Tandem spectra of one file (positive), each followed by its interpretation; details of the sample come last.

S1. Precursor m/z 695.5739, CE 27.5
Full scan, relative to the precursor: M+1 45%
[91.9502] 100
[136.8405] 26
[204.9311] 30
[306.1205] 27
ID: Reads as inorganic or metal-containing ion. (p = 0.65). Elutes at 30.0 min.

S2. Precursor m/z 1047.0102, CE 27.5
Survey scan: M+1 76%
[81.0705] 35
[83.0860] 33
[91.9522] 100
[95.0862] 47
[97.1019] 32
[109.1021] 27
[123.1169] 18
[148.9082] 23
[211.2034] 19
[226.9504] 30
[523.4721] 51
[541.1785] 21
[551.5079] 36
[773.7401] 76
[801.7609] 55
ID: Fragments with one fitting formula: 109.1021 C8H13+, 97.1019 C7H13+, 95.0862 C7H11+, 83.0860 C6H11+, 81.0705 C6H9+. No confident formula. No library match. Elutes at 23.1 min.

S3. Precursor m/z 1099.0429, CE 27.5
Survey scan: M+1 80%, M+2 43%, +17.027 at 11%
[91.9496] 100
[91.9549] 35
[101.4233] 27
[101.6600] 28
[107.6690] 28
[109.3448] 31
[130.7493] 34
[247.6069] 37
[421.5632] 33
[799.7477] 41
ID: The ion is C71H136NO6+. A better scan would help confirm this. Some main peaks are unassigned, so the spectrum may be mixed. Elutes at 23.3 min.

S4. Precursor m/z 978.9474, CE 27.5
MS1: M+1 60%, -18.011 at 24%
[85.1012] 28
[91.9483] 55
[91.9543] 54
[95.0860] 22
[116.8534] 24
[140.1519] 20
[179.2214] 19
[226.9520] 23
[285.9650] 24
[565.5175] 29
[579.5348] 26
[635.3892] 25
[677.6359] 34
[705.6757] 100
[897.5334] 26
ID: Fragments with one fitting formula: 95.0860 C7H11+, 85.1012 C6H13+. No confident formula. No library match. Elutes at 22.7 min.

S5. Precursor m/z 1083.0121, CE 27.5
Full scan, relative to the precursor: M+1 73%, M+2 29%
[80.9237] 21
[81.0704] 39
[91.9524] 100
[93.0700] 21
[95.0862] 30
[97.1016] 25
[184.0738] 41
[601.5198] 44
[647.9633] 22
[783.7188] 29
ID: Fragments with one fitting formula: 97.1016 C7H13+, 95.0862 C7H11+, 93.0700 C7H9+, 81.0704 C6H9+. No confident formula. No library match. Elutes at 22.6 min.

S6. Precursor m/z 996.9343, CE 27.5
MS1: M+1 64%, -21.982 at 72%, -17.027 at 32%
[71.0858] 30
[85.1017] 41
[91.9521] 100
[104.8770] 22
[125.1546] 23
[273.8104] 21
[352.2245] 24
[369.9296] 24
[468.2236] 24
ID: Fragments with one fitting formula: 85.1017 C6H13+, 71.0858 C5H11+. No confident formula. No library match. Elutes at 22.4 min.

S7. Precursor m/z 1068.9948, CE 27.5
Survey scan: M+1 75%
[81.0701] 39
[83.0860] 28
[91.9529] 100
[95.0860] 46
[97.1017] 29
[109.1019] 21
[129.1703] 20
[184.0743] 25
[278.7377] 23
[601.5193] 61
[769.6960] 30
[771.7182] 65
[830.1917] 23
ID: The ion is C69H130NO6+. (p = 0.99). Elutes at 22.5 min.

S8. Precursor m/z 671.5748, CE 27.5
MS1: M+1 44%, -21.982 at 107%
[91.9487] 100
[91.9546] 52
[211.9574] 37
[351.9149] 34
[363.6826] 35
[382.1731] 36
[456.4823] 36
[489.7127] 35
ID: Reads as inorganic or metal-containing ion. (p = 0.65). Elutes at 26.3 min.

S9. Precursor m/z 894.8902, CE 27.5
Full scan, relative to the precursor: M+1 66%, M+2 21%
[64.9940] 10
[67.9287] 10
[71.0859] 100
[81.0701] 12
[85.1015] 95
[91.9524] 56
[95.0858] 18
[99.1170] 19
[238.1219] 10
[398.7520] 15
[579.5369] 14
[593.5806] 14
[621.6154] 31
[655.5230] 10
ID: Fragments with one fitting formula: 99.1170 C7H15+, 95.0858 C7H11+, 85.1015 C6H13+, 81.0701 C6H9+, 71.0859 C5H11+. No confident formula. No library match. Elutes at 22.5 min.

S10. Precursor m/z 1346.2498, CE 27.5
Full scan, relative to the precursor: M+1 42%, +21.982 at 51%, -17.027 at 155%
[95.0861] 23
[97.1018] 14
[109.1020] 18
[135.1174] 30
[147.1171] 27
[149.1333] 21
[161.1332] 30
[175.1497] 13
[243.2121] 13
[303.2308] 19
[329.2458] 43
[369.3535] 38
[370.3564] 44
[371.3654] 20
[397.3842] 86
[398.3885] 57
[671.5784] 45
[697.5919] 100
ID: Fragments with one fitting formula: 161.1332 C12H17+, 149.1333 C11H17+, 147.1171 C11H15+, 135.1174 C10H15+, 95.0861 C7H11+. No confident formula. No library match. Elutes at 21.7 min.

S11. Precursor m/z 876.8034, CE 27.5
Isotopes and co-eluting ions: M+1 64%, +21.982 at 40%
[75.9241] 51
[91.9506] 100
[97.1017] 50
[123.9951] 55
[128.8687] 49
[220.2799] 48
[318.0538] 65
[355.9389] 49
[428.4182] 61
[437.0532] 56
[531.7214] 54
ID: Best ion formula, uncertain: C55H106NO6+. Some main peaks are unassigned, so the spectrum may be mixed. Elutes at 28.6 min.

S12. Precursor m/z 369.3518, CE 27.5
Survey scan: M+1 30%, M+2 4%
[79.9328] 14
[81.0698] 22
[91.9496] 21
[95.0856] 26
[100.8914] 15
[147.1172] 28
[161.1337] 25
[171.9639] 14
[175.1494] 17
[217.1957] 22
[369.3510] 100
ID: Best ion formula, uncertain: C27H45+. (p = 0.85). Elutes at 27.4 min.
Structure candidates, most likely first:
  5beta-cholestane-3alpha,7alpha-diol, CC(C)CCCC(C)C1CCC2C3C(O)CC4CC(O)CCC4(C)C3CCC12C as [M+H-2H2O]+: 0.09
  5-beta-cholestan-3-beta,6-beta-diol, CC(C)CCCC(C)C1CCC2C3CC(O)C4CC(O)CCC4(C)C3CCC12C as [M+H-2H2O]+: 0.04
  C=C1CCC2(C)C(=CCC3C2CCC2(C)C(CCCCC(C)C)CCC32)C1 as [M+H]+: 0.04
  something else: 0.83

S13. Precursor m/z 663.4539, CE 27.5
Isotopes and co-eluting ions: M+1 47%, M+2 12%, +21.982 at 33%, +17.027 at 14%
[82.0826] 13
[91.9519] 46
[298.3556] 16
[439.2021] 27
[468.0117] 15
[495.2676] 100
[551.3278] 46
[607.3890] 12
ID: [M+H]+ of C42H63O4P; probably Tris(2,4-di-tert-butylphenyl)phosphate, CC(C)(C)c1ccc(OP(=O)(Oc2ccc(C(C)(C)C)cc2C(C)(C)C)Oc2ccc(C(C)(C)C)cc2C(C)(C)C)c(C(C)(C)C)c1 or a near isomer. (p = 0.85). Elutes at 30.0 min.
Structure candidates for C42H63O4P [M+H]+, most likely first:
  Tris(2,4-di-tert-butylphenyl)phosphate, CC(C)(C)c1ccc(OP(=O)(Oc2ccc(C(C)(C)C)cc2C(C)(C)C)Oc2ccc(C(C)(C)C)cc2C(C)(C)C)c(C(C)(C)C)c1: 0.37
  tris(3,5-ditert-butylphenyl) phosphate, CC(C)(C)c1cc(OP(=O)(Oc2cc(C(C)(C)C)cc(C(C)(C)C)c2)Oc2cc(C(C)(C)C)cc(C(C)(C)C)c2)cc(C(C)(C)C)c1: 0.04
  something else: 0.59

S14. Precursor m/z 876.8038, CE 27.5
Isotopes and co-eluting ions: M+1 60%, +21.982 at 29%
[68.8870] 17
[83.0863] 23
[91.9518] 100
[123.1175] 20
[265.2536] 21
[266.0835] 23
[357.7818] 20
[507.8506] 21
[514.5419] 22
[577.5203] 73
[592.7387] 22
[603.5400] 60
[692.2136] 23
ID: Fragments: 603.5400 C39H71O4+, 577.5203 C37H69O4+, 265.2536 C18H33O+, 83.0863 C6H11+. Best ion formula, uncertain: C55H106NO6+. Elutes at 24.1 min.

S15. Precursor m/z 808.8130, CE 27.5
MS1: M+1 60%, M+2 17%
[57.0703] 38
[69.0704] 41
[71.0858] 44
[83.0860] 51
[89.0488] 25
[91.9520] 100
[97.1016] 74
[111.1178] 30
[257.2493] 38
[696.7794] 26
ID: Ion C52H106NO4+, likely [M+NH4]+ of C52H102O4; structure open. A better scan would help confirm this. (p = 0.74). Elutes at 22.2 min.
Structure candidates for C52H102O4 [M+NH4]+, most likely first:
  2-hexadecanoyloxyicosyl hexadecanoate, CCCCCCCCCCCCCCCCCCC(COC(=O)CCCCCCCCCCCCCCC)OC(=O)CCCCCCCCCCCCCCC: 0.20
  CCCCCCCCC(CCCCCC)C(=O)OCCCCCCCCCC(C)CCCCCCCCCOC(=O)C(CCCCCC)CCCCCCCC: 0.04
  something else: 0.76

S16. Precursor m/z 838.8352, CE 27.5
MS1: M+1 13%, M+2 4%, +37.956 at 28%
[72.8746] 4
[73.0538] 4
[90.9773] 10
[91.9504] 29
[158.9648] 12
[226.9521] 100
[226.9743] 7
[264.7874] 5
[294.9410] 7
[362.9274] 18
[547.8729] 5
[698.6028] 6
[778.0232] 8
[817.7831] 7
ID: Reads as salt cluster ion (C12H12O24Na13+). A better scan would help confirm this. (p = 0.74). Elutes at 36.7 min.

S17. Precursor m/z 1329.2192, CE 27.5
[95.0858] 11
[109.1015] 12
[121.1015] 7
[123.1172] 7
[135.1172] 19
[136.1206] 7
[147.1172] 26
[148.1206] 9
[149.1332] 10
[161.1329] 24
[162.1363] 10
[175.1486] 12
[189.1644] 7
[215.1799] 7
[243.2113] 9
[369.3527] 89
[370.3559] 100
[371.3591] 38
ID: Fragments with one fitting formula: 161.1329 C12H17+, 147.1172 C11H15+, 135.1172 C10H15+, 109.1015 C8H13+, 95.0858 C7H11+. No confident formula. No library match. Elutes at 21.8 min.

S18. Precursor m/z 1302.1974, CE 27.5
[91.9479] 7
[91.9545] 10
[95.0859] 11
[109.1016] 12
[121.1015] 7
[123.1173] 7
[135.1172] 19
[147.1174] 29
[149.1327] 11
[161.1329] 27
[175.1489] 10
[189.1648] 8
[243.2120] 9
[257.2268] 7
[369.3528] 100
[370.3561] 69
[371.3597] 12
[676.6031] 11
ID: Best ion formula, uncertain: C90H157O4+. (p = 0.69) The spectrum may be mixed. Elutes at 22.0 min.

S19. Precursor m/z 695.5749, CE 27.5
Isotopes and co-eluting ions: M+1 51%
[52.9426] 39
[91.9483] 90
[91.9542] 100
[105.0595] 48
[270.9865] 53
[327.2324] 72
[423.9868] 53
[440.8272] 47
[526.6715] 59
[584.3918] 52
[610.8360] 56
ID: Reads as inorganic or metal-containing ion. (p = 0.65). Elutes at 27.1 min.

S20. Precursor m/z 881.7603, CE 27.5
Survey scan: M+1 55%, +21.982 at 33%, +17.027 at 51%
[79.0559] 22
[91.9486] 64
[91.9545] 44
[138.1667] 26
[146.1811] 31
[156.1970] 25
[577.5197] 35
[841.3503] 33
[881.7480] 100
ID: The ion is C55H102NaO6+. This ion alone may not settle the call. Some main peaks are unassigned, so the spectrum may be mixed. Elutes at 23.9 min.

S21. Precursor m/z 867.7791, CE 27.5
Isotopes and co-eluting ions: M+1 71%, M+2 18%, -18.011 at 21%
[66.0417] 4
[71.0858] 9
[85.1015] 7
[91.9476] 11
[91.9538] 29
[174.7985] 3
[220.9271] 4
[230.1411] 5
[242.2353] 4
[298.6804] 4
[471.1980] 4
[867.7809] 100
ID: The ion is C55H104NaO5+. This ion alone may not settle the call. Elutes at 21.8 min.

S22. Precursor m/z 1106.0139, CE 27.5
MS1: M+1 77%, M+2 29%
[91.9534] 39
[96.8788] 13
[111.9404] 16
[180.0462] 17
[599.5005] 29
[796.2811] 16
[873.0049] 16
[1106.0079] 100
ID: The ion is C71H134NaO6+. This ion alone may not settle the call. Some main peaks are unassigned, so the spectrum may be mixed. Elutes at 23.4 min.

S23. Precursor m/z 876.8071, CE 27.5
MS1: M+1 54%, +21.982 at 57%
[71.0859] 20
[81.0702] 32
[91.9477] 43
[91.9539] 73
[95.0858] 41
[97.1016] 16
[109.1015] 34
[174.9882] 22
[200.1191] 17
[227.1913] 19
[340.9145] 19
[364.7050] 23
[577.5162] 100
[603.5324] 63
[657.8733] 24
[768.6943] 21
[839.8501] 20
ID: Best ion formula, uncertain: C55H106NO6+. Elutes at 22.6 min.

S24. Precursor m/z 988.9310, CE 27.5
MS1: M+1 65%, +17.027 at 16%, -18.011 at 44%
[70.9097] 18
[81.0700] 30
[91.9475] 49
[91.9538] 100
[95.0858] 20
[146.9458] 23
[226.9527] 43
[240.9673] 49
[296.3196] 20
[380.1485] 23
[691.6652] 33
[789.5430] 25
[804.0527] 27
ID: Best ion formula, uncertain: C63H122NO6+. A better scan would help confirm this. Some main peaks are unassigned, so the spectrum may be mixed. Elutes at 22.5 min.

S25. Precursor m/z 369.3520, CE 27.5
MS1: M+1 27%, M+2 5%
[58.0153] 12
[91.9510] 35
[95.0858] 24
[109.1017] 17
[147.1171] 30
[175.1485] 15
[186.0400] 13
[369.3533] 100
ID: Best ion formula, uncertain: C27H45+. The call may need more than this one scan. (p = 0.80). Elutes at 28.6 min.

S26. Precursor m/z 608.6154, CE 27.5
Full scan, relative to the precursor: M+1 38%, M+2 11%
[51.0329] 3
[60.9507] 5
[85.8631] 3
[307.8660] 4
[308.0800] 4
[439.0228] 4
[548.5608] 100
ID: Reads as inorganic or metal-containing ion. (p = 0.65). Elutes at 35.8 min.

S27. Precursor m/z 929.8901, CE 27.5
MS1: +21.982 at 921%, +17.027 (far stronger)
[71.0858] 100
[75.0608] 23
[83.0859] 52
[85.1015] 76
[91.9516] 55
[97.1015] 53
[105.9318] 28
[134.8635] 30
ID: Fragments with one fitting formula: 97.1015 C7H13+, 85.1015 C6H13+, 83.0859 C6H11+, 71.0858 C5H11+. No confident formula. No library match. Elutes at 22.4 min.

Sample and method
Mass spectrometer: Thermo Q Exactive Orbitrap
Run type: pooled QC
This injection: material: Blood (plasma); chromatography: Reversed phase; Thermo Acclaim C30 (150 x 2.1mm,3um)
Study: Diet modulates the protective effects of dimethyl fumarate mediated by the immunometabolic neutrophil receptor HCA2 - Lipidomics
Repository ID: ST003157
